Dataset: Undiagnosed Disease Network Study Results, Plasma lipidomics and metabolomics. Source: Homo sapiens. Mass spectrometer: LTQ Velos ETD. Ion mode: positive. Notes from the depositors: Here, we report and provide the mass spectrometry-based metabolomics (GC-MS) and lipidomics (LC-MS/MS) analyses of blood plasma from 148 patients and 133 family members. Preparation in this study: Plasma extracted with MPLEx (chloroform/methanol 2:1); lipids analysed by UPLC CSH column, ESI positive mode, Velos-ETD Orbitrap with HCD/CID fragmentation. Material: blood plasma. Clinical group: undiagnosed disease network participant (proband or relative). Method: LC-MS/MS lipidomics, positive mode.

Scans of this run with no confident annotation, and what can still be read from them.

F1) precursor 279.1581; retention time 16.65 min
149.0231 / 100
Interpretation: Ion C16H23O4+, likely [M+H]+ of C16H22O4; structure open.
Assigned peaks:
m/z 149.0231 C8H5O3+
Chance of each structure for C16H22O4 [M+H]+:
Octyl hydrogen phthalate, CCCCCCCCOC(=O)c1ccccc1C(=O)O 26%
Dibutyl phthalate, CCCCOC(=O)c1ccccc1C(=O)OCCCC 7%
Diisobutyl phthalate, CC(C)COC(=O)c1ccccc1C(=O)OCC(C)C 7%
none of these 60%

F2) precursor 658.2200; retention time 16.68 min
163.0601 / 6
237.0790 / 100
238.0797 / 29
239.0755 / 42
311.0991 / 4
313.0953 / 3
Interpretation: Formula candidates: C29H37N3NaO13+ (score 0.38, explains 100%).

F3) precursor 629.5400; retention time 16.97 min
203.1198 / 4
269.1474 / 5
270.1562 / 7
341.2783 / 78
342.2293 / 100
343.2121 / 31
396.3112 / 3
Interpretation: Tentative composition C41H71O4+. What was isolated is the M+2 isotope of that ion.

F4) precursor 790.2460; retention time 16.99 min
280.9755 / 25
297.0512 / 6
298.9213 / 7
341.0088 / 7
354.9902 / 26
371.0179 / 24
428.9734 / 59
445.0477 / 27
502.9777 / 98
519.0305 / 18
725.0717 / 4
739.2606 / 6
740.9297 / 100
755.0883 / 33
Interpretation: Likely siloxane background ion. This scan alone may not settle the call.

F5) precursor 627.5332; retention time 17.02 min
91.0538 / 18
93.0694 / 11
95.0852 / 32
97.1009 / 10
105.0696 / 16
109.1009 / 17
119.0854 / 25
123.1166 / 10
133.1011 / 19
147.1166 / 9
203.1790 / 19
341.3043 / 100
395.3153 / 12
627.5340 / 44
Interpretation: Tentative composition C41H71O4+.
Assigned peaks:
m/z 91.0538 C7H7+
m/z 93.0694 C7H9+
m/z 95.0852 C7H11+
m/z 97.1009 C7H13+
m/z 105.0696 C8H9+
m/z 109.1009 C8H13+
m/z 119.0854 C9H11+
m/z 123.1166 C9H15+
m/z 133.1011 C10H13+
m/z 147.1166 C11H15+
m/z 203.1790 C15H23+
m/z 341.3043 C21H41O3+
m/z 395.3153 C24H43O4+
m/z 627.5340 C41H71O4+ precursor

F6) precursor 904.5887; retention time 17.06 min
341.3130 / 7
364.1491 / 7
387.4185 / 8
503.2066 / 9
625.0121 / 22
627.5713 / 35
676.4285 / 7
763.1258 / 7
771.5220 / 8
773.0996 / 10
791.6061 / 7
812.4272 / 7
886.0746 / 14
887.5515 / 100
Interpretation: Tentative composition C47H87NO13P+.

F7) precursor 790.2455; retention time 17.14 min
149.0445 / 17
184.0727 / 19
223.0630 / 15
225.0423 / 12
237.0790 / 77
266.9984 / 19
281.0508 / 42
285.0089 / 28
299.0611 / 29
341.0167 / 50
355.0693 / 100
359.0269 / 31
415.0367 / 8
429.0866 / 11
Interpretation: By mass alone: 149.0445 C5H9O5+.

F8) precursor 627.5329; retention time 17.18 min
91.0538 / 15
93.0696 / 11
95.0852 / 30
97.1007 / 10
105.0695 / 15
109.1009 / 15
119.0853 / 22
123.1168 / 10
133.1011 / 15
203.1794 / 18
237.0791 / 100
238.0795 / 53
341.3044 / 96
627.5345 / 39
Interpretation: Tentative composition C41H71O4+.
Assigned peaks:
m/z 91.0538 C7H7+
m/z 93.0696 C7H9+
m/z 95.0852 C7H11+
m/z 97.1007 C7H13+
m/z 105.0695 C8H9+
m/z 109.1009 C8H13+
m/z 119.0853 C9H11+
m/z 123.1168 C9H15+
m/z 133.1011 C10H13+
m/z 203.1794 C15H23+
m/z 341.3044 C21H41O3+
m/z 627.5345 C41H71O4+ precursor

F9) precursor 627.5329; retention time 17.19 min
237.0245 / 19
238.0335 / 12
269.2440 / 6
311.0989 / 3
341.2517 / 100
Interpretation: Ion formula C41H71O4+; adduct and structure open. This scan alone may not settle the call. Some main peaks are unassigned, so the spectrum may be mixed.

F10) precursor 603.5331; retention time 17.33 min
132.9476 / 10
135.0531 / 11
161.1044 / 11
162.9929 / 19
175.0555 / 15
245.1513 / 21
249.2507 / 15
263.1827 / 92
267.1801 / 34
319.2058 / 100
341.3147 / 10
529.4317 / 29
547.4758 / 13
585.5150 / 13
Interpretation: Tentative composition C39H71O4+. This scan alone may not settle the call.

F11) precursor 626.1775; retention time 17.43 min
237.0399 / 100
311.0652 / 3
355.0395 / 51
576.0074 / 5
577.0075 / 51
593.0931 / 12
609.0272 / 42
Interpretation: Likely siloxane background ion. This scan alone may not settle the call.

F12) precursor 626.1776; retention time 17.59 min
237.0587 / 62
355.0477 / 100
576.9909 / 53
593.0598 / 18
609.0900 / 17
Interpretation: Likely siloxane background ion. This scan alone may not settle the call.

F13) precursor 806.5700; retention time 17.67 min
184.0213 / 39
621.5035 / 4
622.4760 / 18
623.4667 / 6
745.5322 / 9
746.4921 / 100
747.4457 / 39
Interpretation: Tentative composition C46H81NO8P+.

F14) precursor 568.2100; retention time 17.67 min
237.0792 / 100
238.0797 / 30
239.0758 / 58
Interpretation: Formula candidates: C29H34N3O7S+ (score 0.10, explains 100%).

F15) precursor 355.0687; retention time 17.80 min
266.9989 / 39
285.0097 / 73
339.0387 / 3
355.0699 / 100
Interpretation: Likely siloxane background ion.

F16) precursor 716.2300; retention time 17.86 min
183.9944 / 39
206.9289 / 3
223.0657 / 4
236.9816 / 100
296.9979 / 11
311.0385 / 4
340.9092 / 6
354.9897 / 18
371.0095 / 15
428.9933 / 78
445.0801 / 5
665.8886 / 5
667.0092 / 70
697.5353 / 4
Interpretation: Likely siloxane background ion. This scan alone may not settle the call.

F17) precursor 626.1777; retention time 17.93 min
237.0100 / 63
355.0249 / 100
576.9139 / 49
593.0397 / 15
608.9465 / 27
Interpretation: Likely siloxane background ion. This scan alone may not settle the call.

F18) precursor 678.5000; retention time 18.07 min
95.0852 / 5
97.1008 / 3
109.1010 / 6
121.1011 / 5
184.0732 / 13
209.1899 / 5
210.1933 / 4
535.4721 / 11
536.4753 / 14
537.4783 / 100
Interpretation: Tentative composition C44H69ClNO2+. This scan alone may not settle the call.

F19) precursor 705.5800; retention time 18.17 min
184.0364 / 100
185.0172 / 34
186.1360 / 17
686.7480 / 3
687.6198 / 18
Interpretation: Tentative composition C40H82O7P+. This scan alone may not settle the call.

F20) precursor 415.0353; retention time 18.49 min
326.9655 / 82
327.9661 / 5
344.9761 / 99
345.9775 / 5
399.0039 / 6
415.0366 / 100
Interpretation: Likely inorganic or metal-containing ion.

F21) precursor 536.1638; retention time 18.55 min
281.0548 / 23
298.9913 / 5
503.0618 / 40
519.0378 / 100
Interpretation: Likely siloxane background ion. This scan alone may not settle the call.

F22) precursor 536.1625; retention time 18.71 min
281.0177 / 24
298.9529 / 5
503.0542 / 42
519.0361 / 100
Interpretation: Likely siloxane background ion. This scan alone may not settle the call.

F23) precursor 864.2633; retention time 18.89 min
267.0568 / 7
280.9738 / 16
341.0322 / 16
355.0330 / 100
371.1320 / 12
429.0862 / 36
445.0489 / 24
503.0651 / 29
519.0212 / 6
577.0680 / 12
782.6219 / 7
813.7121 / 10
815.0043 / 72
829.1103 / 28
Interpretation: Likely siloxane background ion. This scan alone may not settle the call.

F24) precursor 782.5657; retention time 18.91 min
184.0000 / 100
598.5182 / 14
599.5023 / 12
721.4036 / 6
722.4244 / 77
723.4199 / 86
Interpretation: Tentative composition C44H81NO8P+. Some main peaks are unassigned, so the spectrum may be mixed.

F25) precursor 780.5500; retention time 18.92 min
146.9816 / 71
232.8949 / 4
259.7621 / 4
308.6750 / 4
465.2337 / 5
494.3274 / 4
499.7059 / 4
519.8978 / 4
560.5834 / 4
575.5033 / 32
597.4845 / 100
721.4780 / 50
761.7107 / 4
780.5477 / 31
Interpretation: Ion C42H80NNaO8P+, likely [M+Na]+ of C42H80NO8P; structure open. Class: Glycerophospholipids.
Assigned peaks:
m/z 146.9816 C2H5NaO4P+
m/z 575.5033 C37H67O4+
m/z 721.4780 C39H71NaO8P+ (C3H9N lost)
m/z 780.5477 C42H80NNaO8P+ precursor

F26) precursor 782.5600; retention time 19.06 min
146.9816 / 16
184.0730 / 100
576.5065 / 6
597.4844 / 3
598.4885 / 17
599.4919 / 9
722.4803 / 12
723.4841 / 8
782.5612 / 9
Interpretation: Tentative composition C42H82NNaO8P+.
Assigned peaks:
m/z 146.9816 C2H5NaO4P+
m/z 782.5612 C42H82NNaO8P+ precursor

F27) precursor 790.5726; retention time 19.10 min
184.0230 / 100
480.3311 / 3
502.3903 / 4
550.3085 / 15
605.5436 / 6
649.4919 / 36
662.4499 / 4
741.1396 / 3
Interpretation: Tentative composition C46H81NO7P+. This scan alone may not settle the call.

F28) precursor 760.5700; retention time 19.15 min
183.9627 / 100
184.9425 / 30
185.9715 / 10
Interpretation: Tentative composition C45H78NO8+.

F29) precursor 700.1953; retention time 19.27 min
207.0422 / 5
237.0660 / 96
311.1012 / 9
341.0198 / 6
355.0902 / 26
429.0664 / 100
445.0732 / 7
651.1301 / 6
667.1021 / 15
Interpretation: Likely siloxane background ion. This scan alone may not settle the call.
